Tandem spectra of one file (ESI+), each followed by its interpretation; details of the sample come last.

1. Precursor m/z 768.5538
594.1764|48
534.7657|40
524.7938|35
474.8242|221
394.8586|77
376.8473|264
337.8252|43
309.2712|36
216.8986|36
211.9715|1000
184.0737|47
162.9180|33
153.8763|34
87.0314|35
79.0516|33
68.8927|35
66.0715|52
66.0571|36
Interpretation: Tentative composition C43H79NO8P+. Estimated probability 0.59. Elutes at 2.8 min.
Peak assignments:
- 184.0737: C5H15NO4P+

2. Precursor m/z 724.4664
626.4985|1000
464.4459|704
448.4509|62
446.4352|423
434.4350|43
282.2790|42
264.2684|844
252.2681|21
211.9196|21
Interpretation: Probably SHexCer 30:1;O2, C36H69NO11S, as [M+H]+. Estimated probability 0.76. Elutes at 8.0 min.
Peak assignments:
- 626.4985: C36H68NO7+ (loss of H2O4S)
- 464.4459: C30H58NO2+
- 448.4509: C30H58NO+
- 446.4352: C30H56NO+
- 434.4350: C29H56NO+
- 282.2790: C18H36NO+
- 264.2684: C18H34N+

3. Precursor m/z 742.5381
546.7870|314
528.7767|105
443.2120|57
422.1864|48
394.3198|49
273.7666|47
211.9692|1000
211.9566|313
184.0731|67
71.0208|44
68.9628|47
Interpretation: Tentative composition C41H77NO8P+. A better scan would help confirm this. Some main peaks are unassigned, so the spectrum may be mixed. Elutes at 6.3 min.

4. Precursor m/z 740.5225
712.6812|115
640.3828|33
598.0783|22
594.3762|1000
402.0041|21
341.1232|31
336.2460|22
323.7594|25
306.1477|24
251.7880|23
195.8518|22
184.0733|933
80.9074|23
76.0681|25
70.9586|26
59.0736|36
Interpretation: Composition C41H75NO8P+; not identified further. Some main peaks are unassigned, so the spectrum may be mixed. Elutes at 6.6 min.

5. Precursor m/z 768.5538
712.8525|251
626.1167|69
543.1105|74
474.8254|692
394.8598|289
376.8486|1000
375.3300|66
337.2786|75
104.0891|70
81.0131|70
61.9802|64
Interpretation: Tentative composition C43H79NO8P+. A better scan would help confirm this. Some main peaks are unassigned, so the spectrum may be mixed. Elutes at 5.3 min.

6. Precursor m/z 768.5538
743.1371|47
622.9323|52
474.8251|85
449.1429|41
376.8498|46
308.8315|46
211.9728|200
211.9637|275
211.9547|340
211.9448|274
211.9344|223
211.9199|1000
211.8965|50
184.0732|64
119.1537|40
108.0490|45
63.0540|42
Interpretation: Tentative composition C43H79NO8P+. Some main peaks are unassigned, so the spectrum may be mixed. Elutes at 9.9 min.

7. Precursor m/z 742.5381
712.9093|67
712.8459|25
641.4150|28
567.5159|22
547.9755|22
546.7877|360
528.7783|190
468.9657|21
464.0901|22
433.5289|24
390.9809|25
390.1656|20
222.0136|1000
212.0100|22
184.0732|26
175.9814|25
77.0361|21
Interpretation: Tentative composition C41H77NO8P+. The call may need more than this one scan. Some main peaks are unassigned, so the spectrum may be mixed. Elutes at 10.4 min.

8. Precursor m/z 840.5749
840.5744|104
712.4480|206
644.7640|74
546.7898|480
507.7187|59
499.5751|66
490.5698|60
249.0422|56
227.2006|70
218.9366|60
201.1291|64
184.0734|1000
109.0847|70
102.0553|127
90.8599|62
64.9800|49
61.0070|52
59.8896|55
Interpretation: Tentative composition C46H83NO10P+. Estimated probability 0.55. Elutes at 9.4 min.
Peak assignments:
- 840.5744: precursor
- 227.2006: C14H27O2+
- 184.0734: C5H15NO4P+
- 102.0553: C4H8NO2+

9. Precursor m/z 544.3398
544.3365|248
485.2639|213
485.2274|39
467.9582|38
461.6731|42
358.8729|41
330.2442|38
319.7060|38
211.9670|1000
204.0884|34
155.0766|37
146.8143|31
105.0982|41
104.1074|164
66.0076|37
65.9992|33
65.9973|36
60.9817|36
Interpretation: Tentative composition C28H51NO7P+. A better scan would help confirm this. Some main peaks are unassigned, so the spectrum may be mixed. Elutes at 4.4 min.

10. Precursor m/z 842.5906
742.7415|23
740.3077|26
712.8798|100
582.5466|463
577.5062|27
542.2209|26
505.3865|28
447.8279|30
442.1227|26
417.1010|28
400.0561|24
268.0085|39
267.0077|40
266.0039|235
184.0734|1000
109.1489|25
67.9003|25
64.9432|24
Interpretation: Ion C46H85NO10P+, likely [M+H]+ of C46H84NO10P; structure open. Estimated probability 0.70. Elutes at 11.2 min.
Peak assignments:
- 582.5466: C36H72NO4+
- 184.0734: C5H15NO4P+

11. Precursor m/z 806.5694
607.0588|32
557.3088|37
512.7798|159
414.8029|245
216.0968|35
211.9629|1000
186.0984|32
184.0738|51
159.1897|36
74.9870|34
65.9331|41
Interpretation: Tentative composition C46H81NO8P+. Some main peaks are unassigned, so the spectrum may be mixed. Elutes at 5.1 min.

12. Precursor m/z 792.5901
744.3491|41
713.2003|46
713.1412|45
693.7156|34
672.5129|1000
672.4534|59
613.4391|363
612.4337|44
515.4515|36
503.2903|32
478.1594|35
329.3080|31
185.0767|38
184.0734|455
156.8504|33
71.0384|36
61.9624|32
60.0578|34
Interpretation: Ion C46H83NO7P+, likely [M+H]+ of C46H82NO7P; structure open. Estimated probability 0.87. Elutes at 10.1 min.
Peak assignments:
- 672.5129: C41H71NO4P+
- 184.0734: C5H15NO4P+

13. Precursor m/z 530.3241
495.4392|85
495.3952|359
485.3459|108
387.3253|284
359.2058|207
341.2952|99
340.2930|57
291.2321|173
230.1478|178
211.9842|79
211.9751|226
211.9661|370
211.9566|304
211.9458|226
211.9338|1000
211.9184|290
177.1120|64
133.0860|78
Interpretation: Fragments with one fitting formula: 133.0860 C6H13O3+. Elutes at 7.9 min.

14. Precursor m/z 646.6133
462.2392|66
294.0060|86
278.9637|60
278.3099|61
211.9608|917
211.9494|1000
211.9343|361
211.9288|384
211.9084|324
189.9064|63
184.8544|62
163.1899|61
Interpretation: Reads as inorganic or metal-containing ion. Estimated probability 0.80. Elutes at 10.3 min.

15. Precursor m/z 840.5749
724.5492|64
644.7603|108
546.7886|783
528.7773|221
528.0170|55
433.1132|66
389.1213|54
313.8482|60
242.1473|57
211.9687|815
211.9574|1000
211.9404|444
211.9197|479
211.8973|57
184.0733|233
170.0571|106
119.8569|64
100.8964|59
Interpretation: Tentative composition C46H83NO10P+. A better scan would help confirm this. Elutes at 8.1 min.

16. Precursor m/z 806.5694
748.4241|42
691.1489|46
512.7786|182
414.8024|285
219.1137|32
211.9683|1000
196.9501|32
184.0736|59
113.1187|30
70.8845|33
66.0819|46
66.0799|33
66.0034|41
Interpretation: Tentative composition C46H81NO8P+. Some main peaks are unassigned, so the spectrum may be mixed. Elutes at 4.3 min.

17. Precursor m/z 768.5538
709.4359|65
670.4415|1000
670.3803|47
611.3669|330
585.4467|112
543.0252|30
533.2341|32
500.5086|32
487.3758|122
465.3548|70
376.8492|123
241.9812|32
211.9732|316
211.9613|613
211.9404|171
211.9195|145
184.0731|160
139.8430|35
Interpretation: Tentative composition C43H79NO8P+. Elutes at 8.2 min.

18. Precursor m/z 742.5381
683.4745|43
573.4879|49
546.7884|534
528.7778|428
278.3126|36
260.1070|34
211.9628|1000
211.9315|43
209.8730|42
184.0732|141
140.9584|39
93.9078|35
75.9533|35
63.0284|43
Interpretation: Tentative composition C41H77NO8P+. A better scan would help confirm this. Some main peaks are unassigned, so the spectrum may be mixed. Elutes at 9.0 min.

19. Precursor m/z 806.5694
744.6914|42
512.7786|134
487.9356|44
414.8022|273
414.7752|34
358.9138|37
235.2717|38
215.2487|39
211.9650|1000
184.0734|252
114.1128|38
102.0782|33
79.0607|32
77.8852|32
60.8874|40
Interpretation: Tentative composition C46H81NO8P+. Some main peaks are unassigned, so the spectrum may be mixed. Elutes at 5.9 min.

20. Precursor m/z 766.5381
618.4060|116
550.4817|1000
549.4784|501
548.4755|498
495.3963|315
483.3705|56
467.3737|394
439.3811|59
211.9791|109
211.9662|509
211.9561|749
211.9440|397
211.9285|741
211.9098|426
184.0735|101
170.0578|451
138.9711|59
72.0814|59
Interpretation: Tentative composition C43H77NO8P+. Elutes at 10.5 min.

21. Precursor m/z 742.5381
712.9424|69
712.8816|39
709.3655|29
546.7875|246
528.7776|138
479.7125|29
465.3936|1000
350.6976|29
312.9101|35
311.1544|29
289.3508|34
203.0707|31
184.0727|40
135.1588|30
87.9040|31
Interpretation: Tentative composition C41H77NO8P+. A better scan would help confirm this. Estimated probability 0.73. Elutes at 6.9 min.
Peak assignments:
- 465.3936: C29H53O4+
- 184.0727: C5H15NO4P+

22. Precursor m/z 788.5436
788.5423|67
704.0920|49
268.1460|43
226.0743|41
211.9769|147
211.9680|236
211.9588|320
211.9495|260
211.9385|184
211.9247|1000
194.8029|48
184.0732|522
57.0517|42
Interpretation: Tentative composition C42H79NO10P+. A better scan would help confirm this. Some main peaks are unassigned, so the spectrum may be mixed. Elutes at 8.0 min.

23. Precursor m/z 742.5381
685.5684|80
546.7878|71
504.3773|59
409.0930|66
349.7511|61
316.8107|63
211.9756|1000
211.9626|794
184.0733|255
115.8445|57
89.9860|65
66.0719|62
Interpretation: Tentative composition C41H77NO8P+. Elutes at 4.3 min.

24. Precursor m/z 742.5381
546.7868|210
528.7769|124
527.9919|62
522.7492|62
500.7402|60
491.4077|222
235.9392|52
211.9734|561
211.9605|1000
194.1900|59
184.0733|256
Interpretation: Tentative composition C41H77NO8P+. Elutes at 5.9 min.

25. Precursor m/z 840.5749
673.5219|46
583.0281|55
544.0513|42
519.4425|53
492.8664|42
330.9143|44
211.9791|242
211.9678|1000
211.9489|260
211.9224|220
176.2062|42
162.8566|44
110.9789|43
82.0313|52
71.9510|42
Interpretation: Tentative composition C46H83NO10P+. Elutes at 3.5 min.

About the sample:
Source: Saccharomyces cerevisiae
Mass spectrometer: Q Exactive
Material: yeast lipid extract spiked with target lipid standards
Method: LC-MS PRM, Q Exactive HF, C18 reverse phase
Dataset: MetaboLights MTBLS1376 - GNPS LipidCreator workbench to probe the lipidomic landscape - Targeted lipidomics analysis of S. cerevisiae to determine true and false identification
